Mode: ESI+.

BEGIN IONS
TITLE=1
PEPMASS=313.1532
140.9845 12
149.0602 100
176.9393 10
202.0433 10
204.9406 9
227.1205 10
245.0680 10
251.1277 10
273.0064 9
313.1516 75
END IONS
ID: C16H22N2NaO3+; most likely C16H22N2O3 as [M+Na]+. No structure assigned. Another ion of the same compound would help confirm this. tR 3.5 min.
Peak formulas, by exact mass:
313.1516 = C16H22N2NaO3+ (precursor)
149.0602 = C9H9O2+ loss of C7H13N2NaO

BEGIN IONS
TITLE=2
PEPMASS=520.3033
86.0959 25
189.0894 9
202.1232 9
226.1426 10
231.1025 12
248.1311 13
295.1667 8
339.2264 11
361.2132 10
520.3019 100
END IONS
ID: C27H42N3O7+; most likely C27H41N3O7 as [M+H]+. No structure assigned. tR 4.2 min.
Structure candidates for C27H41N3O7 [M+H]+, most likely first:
Vignatic acid B, CC(C)CC(O)C(=O)NC1C(=O)NC(CC(C)C)C(=O)NC(C(=O)O)Cc2ccc(cc2)OC1C(C)C: 43%
other: 57%
Peak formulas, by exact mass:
520.3019 = C27H42N3O7+ (precursor)
361.2132 = C20H29N2O4+ loss of C7H13NO3
339.2264 = C18H31N2O4+ loss of C9H11NO3
295.1667 = C15H23N2O4+
231.1025 = C14H15O3+
226.1426 = C12H20NO3+
202.1232 = C13H16NO+
86.0959 = C5H12N+

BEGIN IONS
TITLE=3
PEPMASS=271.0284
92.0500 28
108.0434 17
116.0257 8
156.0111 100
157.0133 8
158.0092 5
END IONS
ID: No confident formula. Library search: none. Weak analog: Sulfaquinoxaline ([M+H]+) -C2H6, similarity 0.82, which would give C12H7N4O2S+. tR 2.3 min.

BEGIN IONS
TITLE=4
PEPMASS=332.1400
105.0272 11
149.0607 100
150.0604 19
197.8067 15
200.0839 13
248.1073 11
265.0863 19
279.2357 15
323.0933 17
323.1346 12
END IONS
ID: Formula candidates: C18H23NO3P+ (score 0.15, explains 39%). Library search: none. tR 4.1 min.

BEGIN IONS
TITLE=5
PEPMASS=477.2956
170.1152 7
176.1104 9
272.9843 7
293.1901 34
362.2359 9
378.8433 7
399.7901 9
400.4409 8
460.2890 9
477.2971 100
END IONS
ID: No confident formula. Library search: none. tR 2.5 min.

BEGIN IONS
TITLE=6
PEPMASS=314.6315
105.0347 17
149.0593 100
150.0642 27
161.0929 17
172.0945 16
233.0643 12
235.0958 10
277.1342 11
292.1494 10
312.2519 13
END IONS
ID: No confident formula. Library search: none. tR 4.4 min.

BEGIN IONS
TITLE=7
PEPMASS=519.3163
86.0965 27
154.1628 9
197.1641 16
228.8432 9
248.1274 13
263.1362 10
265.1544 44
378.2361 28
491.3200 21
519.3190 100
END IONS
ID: Neutral losses: CO to 491.3200. Low-mass fragments fit 86.0965 C5H12N+. No confident formula. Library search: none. tR 3.2 min.

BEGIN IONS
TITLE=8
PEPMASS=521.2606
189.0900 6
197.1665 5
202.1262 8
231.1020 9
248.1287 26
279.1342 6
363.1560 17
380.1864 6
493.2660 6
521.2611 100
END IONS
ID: Neutral losses: CO to 493.2660. No confident formula. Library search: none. tR 2.5 min.

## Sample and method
Organism: Homo sapiens
Instrument: impact
Material: feces
Extract: ethanol-water (9:1)
Clinical group: healthy
Method: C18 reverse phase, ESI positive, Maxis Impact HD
Time: day 18
Study: Malawi Legume Study
